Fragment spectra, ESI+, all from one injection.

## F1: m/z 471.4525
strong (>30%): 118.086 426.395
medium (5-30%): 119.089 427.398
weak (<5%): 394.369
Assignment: Formula candidates: C28H59N2O3+, score 0.17. Neutral losses: C2H7N to 426.395. Fragments with one fitting formula: 118.086 C5H12NO2+. Observed at 18.4 min.

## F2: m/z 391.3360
strong (>30%): 391.336 [C29H43+ (precursor)]
medium (5-30%): 81.070 [C6H9+] 109.101 [C8H13+] 155.085 [C12H11+] 157.101 [C12H13+] 183.117 [C14H15+] 197.132 [C15H17+] 211.148 [C16H19+] 225.163 [C17H21+] 293.226 [C22H29+]
Assignment: Tentative composition C29H43+. Observed at 18.1 min.

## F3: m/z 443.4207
strong (>30%): 104.071 [C4H10NO2+] 398.363 [C24H48NO3+]
medium (5-30%): 105.074 118.086 [C5H12NO2+] 399.367 441.299
weak (<5%): 173.096 400.371 410.437 440.359
Assignment: Tentative composition C26H55N2O3+. Observed at 17.7 min.

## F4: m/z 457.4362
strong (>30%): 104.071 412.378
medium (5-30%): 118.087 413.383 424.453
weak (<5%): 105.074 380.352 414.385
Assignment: Formula candidates: C27H57N2O3+, score 0.64. The first would be C27H56N2O3 as [M+H]+. If C27H57N2O3+: assigned ions: 412.378 C25H50NO3+, 118.087 C5H12NO2+, 104.071 C4H10NO2+. Neutral losses: C2H7N to 412.378. Observed at 18.0 min.

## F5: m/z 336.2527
strong (>30%): 126.055 [C6H8NO2+] 140.071 [C7H10NO2+] 152.070 [C8H10NO2+] 154.050 [C7H8NO3+] 321.315 336.254 [C20H34NO3+ (precursor)]
medium (5-30%): 83.086 [C6H11+] 95.086 [C7H11+] 97.101 [C7H13+] 114.055 [C5H8NO2+]
Assignment: C20H34NO3+; most likely C20H33NO3 as [M+H]+. No structure assigned. Observed at 18.0 min.

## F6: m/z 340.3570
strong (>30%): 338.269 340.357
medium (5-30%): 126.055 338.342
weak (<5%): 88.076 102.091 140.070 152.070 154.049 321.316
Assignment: The ion is C22H46NO+. A better scan would help confirm this. Observed at 18.0 min.

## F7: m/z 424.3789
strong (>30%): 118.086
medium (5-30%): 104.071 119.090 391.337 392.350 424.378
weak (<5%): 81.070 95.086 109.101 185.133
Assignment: Formula candidates: C26H50NO3+, score 0.70. The first would be C26H49NO3 as [M+H]+. If C26H50NO3+: main product ions: 392.350 C25H46NO2+, 118.086 C5H12NO2+, 104.071 C4H10NO2+. Observed at 17.9 min.

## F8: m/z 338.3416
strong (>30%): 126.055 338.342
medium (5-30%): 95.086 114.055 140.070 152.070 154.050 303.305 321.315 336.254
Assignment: The ion is C22H44NO+. Observed at 17.8 min.

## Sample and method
Organism: Melophlus (sponge)
Setting: Guam
Material: frozen sponge tissue
Extract: dichloromethane-methanol (1:1)
Method: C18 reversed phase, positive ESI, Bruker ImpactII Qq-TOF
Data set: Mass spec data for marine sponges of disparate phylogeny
